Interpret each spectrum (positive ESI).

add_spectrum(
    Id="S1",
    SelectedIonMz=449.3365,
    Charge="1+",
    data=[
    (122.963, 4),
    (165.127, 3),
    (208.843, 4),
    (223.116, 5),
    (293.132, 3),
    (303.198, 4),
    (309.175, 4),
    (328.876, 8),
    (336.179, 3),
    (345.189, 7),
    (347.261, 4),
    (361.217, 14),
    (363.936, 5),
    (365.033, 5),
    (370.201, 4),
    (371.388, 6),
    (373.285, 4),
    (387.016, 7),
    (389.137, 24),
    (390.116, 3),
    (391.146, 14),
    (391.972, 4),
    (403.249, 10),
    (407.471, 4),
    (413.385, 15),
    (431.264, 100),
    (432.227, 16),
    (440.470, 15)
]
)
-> Ion formula probably C26H45N2O4+. This scan alone may not settle the call. Much of the strong signal is not assigned to this ion. RT 11.3 min.

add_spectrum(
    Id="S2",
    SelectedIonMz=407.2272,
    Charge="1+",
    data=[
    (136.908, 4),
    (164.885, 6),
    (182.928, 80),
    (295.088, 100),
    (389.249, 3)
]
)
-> Ion formula C20H39O4S2+; adduct and structure open. This scan alone may not settle the call. Much of the strong signal is not assigned to this ion. RT 11.3 min.

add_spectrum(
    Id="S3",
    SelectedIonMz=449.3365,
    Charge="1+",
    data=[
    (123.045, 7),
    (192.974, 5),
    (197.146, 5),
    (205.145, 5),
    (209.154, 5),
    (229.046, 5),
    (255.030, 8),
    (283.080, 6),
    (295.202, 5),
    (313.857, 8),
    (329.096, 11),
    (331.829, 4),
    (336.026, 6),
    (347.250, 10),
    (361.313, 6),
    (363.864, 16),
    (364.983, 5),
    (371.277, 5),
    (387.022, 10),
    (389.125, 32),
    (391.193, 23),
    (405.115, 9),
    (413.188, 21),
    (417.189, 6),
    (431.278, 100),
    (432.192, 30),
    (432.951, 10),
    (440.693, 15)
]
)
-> Ion formula probably C26H45N2O4+. This scan alone may not settle the call. Much of the strong signal is not assigned to this ion. RT 11.7 min.

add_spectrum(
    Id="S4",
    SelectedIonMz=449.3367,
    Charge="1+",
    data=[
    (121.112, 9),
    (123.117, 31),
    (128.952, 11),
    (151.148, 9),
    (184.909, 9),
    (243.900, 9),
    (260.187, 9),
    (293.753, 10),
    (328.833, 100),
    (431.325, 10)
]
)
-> Ion formula probably C26H45N2O4+. This scan alone may not settle the call. RT 12.7 min.

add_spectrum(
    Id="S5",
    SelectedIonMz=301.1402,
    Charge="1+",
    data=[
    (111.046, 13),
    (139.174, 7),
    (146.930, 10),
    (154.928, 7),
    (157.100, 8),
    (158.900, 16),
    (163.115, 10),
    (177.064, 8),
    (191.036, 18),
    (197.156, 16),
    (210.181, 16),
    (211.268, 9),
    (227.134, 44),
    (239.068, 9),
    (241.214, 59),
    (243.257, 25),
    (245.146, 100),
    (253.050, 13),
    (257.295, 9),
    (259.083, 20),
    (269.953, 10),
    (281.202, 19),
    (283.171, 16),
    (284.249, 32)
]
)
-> Ion formula C16H22NaO4+; adduct and structure open. This ion alone may not settle the call. RT 10.9 min.

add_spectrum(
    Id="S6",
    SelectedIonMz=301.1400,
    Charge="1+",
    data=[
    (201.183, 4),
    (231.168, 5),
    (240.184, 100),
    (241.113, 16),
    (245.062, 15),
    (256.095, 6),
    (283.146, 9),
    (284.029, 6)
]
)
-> Ion formula C16H22NaO4+; adduct and structure open. This ion alone may not settle the call. RT 10.8 min.

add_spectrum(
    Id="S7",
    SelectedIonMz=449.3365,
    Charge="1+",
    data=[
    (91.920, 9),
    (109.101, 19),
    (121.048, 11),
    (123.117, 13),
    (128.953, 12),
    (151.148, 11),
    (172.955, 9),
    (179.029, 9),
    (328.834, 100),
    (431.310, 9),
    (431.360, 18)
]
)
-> Ion formula probably C26H45N2O4+. This scan alone may not settle the call. RT 12.5 min.

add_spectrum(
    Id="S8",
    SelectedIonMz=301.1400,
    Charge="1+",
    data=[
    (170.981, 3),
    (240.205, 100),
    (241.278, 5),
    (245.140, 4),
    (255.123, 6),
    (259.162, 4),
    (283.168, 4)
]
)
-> Ion formula probably C16H22NaO4+. This scan alone may not settle the call. RT 12.1 min.

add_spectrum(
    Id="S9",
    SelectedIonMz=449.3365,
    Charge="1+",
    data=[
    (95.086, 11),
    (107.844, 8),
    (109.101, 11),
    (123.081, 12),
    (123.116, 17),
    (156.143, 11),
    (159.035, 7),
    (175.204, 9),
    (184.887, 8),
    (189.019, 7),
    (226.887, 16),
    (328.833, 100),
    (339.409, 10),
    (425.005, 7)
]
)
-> Ion formula probably C26H45N2O4+. This scan alone may not settle the call. RT 12.4 min.

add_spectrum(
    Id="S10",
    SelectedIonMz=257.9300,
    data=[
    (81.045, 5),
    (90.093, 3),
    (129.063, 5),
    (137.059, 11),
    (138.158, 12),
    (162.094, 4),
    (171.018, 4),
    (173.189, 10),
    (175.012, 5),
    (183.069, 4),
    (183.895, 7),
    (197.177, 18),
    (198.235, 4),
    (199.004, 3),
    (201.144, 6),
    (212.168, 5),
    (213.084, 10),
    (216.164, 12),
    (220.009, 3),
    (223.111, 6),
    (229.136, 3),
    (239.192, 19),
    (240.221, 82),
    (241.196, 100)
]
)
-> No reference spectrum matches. No formula scored well. RT 11.6 min.

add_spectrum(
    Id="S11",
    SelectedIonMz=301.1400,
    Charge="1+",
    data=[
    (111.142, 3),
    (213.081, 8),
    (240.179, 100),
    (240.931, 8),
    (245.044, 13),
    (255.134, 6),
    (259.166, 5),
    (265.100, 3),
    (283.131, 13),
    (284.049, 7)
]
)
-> Ion formula probably C13H21N2O6+. RT 12.7 min.

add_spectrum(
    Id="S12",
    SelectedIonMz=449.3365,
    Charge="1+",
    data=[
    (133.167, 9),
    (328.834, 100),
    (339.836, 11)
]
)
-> Ion formula probably C26H45N2O4+. This scan alone may not settle the call. RT 12.1 min.

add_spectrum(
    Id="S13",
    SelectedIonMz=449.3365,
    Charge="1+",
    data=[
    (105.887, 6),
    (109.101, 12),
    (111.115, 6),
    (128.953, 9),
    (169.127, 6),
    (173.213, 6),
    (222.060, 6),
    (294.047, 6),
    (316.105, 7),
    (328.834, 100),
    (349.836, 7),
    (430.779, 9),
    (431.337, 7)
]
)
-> Ion formula probably C26H45N2O4+. This scan alone may not settle the call. RT 11.3 min.

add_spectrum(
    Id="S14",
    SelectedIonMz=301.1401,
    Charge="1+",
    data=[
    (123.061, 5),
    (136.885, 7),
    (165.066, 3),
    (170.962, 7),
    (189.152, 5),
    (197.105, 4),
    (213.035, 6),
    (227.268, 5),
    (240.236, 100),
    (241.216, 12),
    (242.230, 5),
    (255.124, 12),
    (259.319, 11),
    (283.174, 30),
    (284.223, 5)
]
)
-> Ion formula C16H22NaO4+; adduct and structure open. This ion alone may not settle the call. RT 11.4 min.

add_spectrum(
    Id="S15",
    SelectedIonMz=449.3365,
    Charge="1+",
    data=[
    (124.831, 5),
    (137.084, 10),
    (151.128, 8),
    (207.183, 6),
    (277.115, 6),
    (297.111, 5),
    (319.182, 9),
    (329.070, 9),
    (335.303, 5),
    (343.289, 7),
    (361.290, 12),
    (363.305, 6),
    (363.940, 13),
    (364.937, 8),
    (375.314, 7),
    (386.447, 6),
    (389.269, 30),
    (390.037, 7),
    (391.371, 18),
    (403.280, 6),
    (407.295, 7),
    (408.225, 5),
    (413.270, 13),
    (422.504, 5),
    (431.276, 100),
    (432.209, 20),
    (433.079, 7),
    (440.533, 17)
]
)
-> Ion formula probably C26H45N2O4+. This scan alone may not settle the call. Much of the strong signal is not assigned to this ion. RT 12.1 min.

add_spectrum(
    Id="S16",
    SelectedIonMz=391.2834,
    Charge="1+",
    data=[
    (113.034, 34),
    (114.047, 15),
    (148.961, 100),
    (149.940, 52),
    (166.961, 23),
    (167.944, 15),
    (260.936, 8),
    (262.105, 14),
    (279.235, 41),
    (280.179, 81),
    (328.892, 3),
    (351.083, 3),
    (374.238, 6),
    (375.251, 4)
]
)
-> Ion formula probably C24H39O4+. This scan alone may not settle the call. Much of the strong signal is not assigned to this ion. RT 11.9 min.

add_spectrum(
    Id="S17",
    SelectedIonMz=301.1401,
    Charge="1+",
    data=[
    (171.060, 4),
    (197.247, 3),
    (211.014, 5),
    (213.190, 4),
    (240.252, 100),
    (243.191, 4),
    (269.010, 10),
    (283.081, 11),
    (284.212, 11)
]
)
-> Ion formula probably C16H22NaO4+. This scan alone may not settle the call. RT 12.5 min.

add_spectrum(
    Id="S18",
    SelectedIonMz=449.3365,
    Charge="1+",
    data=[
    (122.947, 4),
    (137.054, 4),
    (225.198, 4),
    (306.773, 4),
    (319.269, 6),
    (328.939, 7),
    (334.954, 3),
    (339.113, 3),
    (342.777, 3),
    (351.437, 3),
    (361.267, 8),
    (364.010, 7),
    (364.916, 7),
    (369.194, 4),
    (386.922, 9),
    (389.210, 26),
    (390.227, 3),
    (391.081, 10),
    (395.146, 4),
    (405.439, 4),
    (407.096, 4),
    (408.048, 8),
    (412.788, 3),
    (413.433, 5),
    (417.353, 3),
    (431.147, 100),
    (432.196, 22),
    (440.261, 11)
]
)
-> Ion formula probably C26H45N2O4+. This scan alone may not settle the call. Much of the strong signal is not assigned to this ion. RT 12.4 min.

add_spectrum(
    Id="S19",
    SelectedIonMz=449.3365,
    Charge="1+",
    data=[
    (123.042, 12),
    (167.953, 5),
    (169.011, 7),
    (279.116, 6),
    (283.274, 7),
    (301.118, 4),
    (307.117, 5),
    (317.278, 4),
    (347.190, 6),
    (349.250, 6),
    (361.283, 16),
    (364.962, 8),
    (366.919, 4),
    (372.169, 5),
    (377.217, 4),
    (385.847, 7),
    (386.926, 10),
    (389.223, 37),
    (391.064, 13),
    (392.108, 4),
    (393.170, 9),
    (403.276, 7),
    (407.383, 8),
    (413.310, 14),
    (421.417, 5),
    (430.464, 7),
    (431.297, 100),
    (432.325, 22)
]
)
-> Ion formula C26H45N2O4+; adduct and structure open. This scan alone may not settle the call. Much of the strong signal is not assigned to this ion. RT 12.5 min.

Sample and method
Acquired on: LTQ Velos ETD
Study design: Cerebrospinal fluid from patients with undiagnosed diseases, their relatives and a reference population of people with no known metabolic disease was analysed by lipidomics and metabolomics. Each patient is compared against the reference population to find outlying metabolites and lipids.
Run type: blank
Method: LC-MS/MS lipidomics, positive mode
Dataset: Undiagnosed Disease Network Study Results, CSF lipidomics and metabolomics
